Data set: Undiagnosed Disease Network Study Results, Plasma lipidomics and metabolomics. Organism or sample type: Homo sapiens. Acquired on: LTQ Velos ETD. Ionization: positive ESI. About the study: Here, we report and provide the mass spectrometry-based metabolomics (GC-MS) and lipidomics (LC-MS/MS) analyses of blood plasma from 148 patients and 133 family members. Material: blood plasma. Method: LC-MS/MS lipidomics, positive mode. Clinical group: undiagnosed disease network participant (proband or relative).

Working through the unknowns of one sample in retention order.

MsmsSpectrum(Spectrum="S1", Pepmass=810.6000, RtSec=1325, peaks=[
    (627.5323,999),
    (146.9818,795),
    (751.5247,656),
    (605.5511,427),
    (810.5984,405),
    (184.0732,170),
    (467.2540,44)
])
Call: Tentative composition C44H86NNaO8P+. A better scan would help confirm this. (p = 0.85).
Peak formulas, by exact mass: 810.5984 C44H86NNaO8P+ (precursor); 751.5247 C41H77NaO8P+ (loss of C3H9N); 605.5511 C39H73O4+; 467.2540 C23H41NaO6P+; 146.9818 C2H5NaO4P+

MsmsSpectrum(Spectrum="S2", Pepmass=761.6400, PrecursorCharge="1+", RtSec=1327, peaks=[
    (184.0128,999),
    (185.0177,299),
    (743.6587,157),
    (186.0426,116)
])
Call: Tentative composition C43H88N2O6P+. The selected precursor is its M+2 isotope peak. (p = 0.55)

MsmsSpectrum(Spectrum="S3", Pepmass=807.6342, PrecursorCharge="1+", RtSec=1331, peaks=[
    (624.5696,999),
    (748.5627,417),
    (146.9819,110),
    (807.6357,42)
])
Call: A weak lead: SM 40:2;O2, C45H89N2O6P, [M+Na]+. (p = 0.51).
Peak formulas, by exact mass: 807.6357 C45H89N2NaO6P+ (precursor); 748.5627 C42H80NNaO6P+ (loss of C3H9N); 146.9819 C2H5NaO4P+

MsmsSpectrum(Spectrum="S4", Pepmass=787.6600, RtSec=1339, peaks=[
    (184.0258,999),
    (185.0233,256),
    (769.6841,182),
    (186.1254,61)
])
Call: Tentative composition C45H90N2O6P+. The selected precursor is its M+2 isotope peak.

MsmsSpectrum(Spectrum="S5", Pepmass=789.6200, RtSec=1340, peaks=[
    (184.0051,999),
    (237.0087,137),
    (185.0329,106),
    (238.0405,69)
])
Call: Tentative composition C44H87NO8P+. The selected precursor is its M+1 isotope peak.

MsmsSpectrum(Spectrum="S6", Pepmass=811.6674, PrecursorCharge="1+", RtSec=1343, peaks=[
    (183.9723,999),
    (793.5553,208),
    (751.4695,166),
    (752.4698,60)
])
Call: Tentative composition C47H92N2O6P+. A better scan would help confirm this. Some main peaks are unassigned, so the spectrum may be mixed.

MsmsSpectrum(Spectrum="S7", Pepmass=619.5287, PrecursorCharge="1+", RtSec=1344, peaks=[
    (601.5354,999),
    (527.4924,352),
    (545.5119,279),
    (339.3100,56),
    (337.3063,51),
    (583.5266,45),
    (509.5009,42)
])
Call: Tentative composition C39H71O5+. A better scan would help confirm this. Some main peaks are unassigned, so the spectrum may be mixed.

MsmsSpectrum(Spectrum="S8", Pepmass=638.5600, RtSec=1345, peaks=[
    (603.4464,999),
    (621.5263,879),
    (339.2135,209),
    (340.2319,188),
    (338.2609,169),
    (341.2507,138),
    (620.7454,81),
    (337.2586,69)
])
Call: Tentative composition C39H74NO5+. The selected precursor is its M+2 isotope peak.

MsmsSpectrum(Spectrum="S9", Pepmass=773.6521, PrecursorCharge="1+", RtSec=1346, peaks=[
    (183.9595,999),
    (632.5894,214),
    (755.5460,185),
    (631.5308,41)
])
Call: The ion is C44H90N2O6P+. A better scan would help confirm this. Some main peaks are unassigned, so the spectrum may be mixed.

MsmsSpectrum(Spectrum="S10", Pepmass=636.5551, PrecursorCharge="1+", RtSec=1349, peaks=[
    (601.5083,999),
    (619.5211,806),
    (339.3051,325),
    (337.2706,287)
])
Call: Tentative composition C39H74NO5+.

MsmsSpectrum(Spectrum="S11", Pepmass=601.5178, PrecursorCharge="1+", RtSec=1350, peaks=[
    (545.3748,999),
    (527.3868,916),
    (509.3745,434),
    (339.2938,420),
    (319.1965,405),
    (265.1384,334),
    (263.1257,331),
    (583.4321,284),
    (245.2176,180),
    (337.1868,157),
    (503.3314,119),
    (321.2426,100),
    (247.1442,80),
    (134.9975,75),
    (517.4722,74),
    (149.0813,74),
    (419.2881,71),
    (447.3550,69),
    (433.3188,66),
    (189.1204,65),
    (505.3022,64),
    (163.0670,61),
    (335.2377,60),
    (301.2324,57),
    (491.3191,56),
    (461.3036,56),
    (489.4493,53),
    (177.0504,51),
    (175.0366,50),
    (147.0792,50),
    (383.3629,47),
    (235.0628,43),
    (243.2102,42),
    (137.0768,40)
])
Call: Tentative composition C39H69O4+. A better scan would help confirm this. Some main peaks are unassigned, so the spectrum may be mixed.

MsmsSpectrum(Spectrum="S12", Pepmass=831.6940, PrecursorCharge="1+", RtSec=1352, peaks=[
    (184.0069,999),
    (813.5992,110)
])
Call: Ion C47H96N2O7P+, likely [M+H]+ of C47H95N2O7P; structure open. A better scan would help confirm this. (p = 0.77)

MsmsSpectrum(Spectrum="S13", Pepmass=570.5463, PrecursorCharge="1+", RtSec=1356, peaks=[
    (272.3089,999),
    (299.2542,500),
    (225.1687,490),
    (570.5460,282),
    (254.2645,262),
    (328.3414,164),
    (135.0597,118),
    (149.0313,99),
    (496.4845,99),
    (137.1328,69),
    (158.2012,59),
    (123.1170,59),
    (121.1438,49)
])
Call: Low-mass fragments fit 137.1328 C10H17+, 123.1170 C9H15+. No formula scored well. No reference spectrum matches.

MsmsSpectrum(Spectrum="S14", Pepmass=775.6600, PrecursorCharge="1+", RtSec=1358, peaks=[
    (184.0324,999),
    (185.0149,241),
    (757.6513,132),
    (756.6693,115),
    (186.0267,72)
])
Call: Tentative composition C44H90N2O6P+. The selected precursor is its M+2 isotope peak.

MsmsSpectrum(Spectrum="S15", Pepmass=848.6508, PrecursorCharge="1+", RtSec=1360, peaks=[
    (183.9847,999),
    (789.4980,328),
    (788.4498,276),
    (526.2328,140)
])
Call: The ion is C50H91NO7P+. A better scan would help confirm this. Some main peaks are unassigned, so the spectrum may be mixed.

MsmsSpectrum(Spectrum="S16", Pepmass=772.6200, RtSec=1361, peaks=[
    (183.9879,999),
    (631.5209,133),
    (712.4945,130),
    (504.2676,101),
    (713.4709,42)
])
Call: Tentative composition C44H87NO7P+. A better scan would help confirm this.
